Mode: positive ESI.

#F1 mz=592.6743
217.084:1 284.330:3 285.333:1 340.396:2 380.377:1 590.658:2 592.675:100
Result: Ion formula C41H86N+; adduct and structure open. A better scan would help confirm this. Retention time: 450 s.

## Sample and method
Instrument: maXis
Method: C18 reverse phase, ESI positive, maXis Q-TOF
Run type: standard
Study: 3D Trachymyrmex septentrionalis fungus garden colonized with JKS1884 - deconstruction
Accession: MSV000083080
